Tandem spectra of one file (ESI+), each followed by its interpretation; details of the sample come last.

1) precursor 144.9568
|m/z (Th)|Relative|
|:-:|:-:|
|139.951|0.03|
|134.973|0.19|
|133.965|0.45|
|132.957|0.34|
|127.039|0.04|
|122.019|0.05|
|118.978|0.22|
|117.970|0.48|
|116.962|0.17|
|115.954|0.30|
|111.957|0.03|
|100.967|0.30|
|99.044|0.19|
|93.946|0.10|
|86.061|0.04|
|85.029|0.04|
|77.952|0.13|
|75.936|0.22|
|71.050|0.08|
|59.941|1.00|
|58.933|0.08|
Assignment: Reads as inorganic or metal-containing ion. tR 0.3 min.

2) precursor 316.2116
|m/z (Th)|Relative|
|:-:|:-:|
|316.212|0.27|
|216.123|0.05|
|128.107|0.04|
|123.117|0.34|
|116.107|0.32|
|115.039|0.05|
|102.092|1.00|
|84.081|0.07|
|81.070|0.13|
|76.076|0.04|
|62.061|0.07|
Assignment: Tentatively COC(=O)CCC(=O)OCCN1C(C)(C)CC(O)CC1(C)C or a related isomer (C16H29NO5, [M+H]+). Likely class: Fatty Acyls. tR 0.3 min.
Peak assignments: 316.212 = C16H30NO5+ precursor; 216.123 = C10H18NO4+ (loss of C6H12O); 128.107 = C7H14NO+ (loss of C9H16O4); 123.117 = C9H15+ (loss of C7H15NO5); 116.107 = C6H14NO+; 115.039 = C5H7O3+; 102.092 = C5H12NO+; 84.081 = C5H10N+; 81.070 = C6H9+; 62.061 = C2H8NO+
Candidates for C16H29NO5 [M+H]+, with the chance of each: 0.32 COC(=O)CCC(=O)OCCN1C(C)(C)CC(O)CC1(C)C; 0.06 C=C(CC(=O)OC)OOCCN1C(C)(C)CC(O)CC1(C)C; 0.05 COC(=O)CCC(=O)OCCN1C(C)(C)CCC(O)C1(C)C; 0.03 COC(=O)CCC(=O)OC1CC(C)(C)N(CCO)C(C)(C)C1 (in silico); 0.54 none of these

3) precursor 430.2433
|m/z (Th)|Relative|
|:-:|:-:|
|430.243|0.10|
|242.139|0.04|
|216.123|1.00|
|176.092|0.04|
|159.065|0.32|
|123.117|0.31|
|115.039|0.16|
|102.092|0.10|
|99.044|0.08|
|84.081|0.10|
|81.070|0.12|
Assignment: Tentatively COC(=O)CCC(=O)OCCN1C(C)(C)CC(OC(=O)CCC(=O)OC)CC1(C)C or a related isomer (C21H35NO8, [M+H]+). Likely class: Carboxylic acids and derivatives. tR 0.3 min.
Peak assignments: 430.243 = C21H36NO8+ precursor; 242.139 = C12H20NO4+ (loss of C9H16O4); 216.123 = C10H18NO4+; 176.092 = C7H14NO4+; 159.065 = C7H11O4+; 123.117 = C9H15+; 115.039 = C5H7O3+; 102.092 = C5H12NO+; 99.044 = C5H7O2+; 84.081 = C5H10N+; 81.070 = C6H9+
Candidates for C21H35NO8 [M+H]+, with the chance of each: 0.46 COC(=O)CCC(=O)OCCN1C(C)(C)CC(OC(=O)CCC(=O)OC)CC1(C)C; 0.54 none of these

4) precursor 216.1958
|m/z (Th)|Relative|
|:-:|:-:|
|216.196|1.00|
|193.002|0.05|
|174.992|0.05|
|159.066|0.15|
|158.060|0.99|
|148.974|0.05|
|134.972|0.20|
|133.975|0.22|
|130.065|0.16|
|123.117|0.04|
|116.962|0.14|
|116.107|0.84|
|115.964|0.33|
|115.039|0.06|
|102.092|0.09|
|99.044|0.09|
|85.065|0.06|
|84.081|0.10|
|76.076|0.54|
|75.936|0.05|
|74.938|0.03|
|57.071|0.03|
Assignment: Likely formula C12H25NO2 ([M+H]+, ion C12H26NO2+). tR 0.3 min.

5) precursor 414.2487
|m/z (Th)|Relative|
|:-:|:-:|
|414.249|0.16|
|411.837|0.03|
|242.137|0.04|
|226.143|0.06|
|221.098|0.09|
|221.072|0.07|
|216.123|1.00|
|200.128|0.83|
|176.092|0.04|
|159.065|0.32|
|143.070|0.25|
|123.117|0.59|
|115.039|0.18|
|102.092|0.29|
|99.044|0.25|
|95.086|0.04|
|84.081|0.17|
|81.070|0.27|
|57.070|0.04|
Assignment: Tentative composition C21H36NO7+. tR 0.3 min.
Peak assignments: 414.249 = C21H36NO7+ precursor; 216.123 = C10H18NO4+ (loss of C11H18O3); 200.128 = C10H18NO3+; 176.092 = C7H14NO4+; 159.065 = C7H11O4+; 143.070 = C7H11O3+; 123.117 = C9H15+; 115.039 = C5H7O3+; 102.092 = C5H12NO+; 99.044 = C5H7O2+; 95.086 = C7H11+; 84.081 = C5H10N+; 81.070 = C6H9+; 57.070 = C4H9+

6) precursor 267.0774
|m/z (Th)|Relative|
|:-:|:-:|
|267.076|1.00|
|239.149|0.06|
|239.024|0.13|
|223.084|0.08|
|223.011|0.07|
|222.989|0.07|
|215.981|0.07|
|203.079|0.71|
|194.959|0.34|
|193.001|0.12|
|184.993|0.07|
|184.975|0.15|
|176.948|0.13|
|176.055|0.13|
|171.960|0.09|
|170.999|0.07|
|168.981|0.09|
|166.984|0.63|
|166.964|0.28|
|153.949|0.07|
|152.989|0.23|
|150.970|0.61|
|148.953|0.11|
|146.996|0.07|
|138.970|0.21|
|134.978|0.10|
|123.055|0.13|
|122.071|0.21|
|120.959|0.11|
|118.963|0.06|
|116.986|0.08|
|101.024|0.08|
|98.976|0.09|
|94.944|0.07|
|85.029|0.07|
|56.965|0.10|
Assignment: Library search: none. No confident formula. Low-mass fragments fit 122.071 C6H8N3+, 101.024 C4H5O3+, 85.029 C4H5O2+. tR 0.3 min.

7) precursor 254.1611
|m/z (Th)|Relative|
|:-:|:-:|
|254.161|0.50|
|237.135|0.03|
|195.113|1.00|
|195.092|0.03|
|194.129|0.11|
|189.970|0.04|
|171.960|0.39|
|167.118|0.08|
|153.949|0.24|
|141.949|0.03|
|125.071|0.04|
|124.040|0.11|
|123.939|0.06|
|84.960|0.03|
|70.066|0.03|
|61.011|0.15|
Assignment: Tentative composition C11H20N5O2+. tR 0.3 min.
Peak assignments: 254.161 = C11H20N5O2+ precursor; 195.113 = C10H15N2O2+ (loss of CH5N3); 194.129 = C10H16N3O+ (loss of CH4N2O); 167.118 = C9H15N2O+ (loss of C2H5N3O); 125.071 = C6H9N2O+ (loss of C5H11N3O); 124.040 = C6H6NO2+ (loss of C5H14N4)
Candidates for C11H19N5O2 [M+H]+, with the chance of each: 0.39 Verpacamide A, NC(N)=NCCCC1NC(=O)C2CCCN2C1=O; 0.61 none of these

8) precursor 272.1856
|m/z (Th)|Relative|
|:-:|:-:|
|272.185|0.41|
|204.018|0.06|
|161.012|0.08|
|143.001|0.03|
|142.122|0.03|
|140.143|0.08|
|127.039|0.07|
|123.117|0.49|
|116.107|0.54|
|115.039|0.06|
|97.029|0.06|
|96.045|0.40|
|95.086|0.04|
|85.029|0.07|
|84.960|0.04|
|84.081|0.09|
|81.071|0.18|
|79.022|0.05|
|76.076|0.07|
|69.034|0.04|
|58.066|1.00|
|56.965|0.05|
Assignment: Likely formula C14H25NO4 ([M+H]+, ion C14H26NO4+). tR 0.3 min.
Peak assignments: 272.185 = C14H26NO4+ precursor; 140.143 = C9H18N+ (loss of C5H8O4); 127.039 = C6H7O3+ (loss of C8H19NO); 123.117 = C9H15+ (loss of C5H11NO4); 116.107 = C6H14NO+ (loss of C8H12O3); 115.039 = C5H7O3+ (loss of C9H19NO); 97.029 = C5H5O2+ (loss of C9H21NO2); 96.045 = C5H6NO+ (loss of C9H20O3); 95.086 = C7H11+ (loss of C7H15NO4); 85.029 = C4H5O2+ (loss of C10H21NO2); 84.081 = C5H10N+ (loss of C9H16O4); 81.071 = C6H9+ (loss of C8H17NO4); 76.076 = C3H10NO+ (loss of C11H16O3); 58.066 = C3H8N+
Candidates for C14H25NO4 [M+H]+, with the chance of each: 0.25 COC(=O)CCC(=O)OC1CC(C)(C)NC(C)(C)C1; 0.23 CC1(C)CC(OC(=O)CCCC(=O)O)CC(C)(C)N1; 0.04 CC(CC(=O)OC1CC(C)(C)NC(C)(C)C1)C(=O)O; 0.48 none of these

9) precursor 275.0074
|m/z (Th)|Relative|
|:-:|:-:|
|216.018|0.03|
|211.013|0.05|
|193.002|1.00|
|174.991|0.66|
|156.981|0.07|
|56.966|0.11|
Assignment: Reads as metal adduct ion. tR 0.3 min.

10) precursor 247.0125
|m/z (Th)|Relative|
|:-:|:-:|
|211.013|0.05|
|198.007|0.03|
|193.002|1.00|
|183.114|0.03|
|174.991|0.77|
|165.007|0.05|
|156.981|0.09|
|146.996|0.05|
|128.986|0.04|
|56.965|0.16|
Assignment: Reads as metal adduct ion. tR 0.3 min.

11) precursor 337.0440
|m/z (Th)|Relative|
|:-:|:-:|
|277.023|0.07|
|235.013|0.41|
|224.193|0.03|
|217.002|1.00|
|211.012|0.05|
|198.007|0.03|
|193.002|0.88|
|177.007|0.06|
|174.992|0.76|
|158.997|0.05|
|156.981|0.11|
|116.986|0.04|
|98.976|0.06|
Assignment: Reads as metal adduct ion. tR 0.3 min.

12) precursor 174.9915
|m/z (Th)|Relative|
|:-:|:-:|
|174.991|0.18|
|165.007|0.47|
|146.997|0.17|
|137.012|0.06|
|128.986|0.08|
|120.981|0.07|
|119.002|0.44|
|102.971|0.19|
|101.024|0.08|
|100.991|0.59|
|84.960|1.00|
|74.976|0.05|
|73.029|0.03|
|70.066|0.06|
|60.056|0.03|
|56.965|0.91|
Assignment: Likely calcium adduct ion: CaC4H7O5+. tR 0.3 min.

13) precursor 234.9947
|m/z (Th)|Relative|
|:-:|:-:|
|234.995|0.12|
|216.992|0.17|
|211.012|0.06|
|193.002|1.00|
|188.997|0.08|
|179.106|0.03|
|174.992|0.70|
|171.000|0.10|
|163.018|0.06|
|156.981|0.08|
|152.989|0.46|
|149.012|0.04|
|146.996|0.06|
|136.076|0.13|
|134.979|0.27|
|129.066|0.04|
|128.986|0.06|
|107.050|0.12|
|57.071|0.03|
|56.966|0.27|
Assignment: Likely calcium adduct ion: CaC6H11O5S+. tR 0.3 min.

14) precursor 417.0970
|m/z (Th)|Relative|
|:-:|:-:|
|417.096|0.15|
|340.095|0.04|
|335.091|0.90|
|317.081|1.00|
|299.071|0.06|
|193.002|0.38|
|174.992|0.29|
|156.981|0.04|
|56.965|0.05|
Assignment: Tentative composition C24H17O7+. tR 0.3 min.
Peak assignments: 417.096 = C24H17O7+ precursor; 335.091 = C20H15O5+ (loss of C4H2O2); 317.081 = C20H13O4+ (loss of C4H4O3); 299.071 = C20H11O3+ (loss of C4H6O4)

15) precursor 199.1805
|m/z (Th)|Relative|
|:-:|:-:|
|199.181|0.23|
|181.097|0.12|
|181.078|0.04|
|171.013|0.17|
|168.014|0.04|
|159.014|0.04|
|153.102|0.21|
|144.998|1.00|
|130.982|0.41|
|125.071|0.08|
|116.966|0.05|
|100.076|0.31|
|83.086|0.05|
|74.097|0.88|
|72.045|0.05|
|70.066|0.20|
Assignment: Likely formula C11H22N2O ([M+H]+, ion C11H23N2O+). Much of the strong signal is not assigned to this ion. tR 0.3 min.

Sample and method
The study covers: Botrytis cinerea, Bacillus subtilis
Instrument: Q Exactive HF
Study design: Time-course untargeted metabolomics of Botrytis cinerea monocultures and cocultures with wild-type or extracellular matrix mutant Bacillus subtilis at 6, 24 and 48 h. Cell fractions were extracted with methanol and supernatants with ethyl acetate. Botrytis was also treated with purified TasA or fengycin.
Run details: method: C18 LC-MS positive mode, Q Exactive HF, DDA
Data set: Botrytis-Bacillus - Interaction
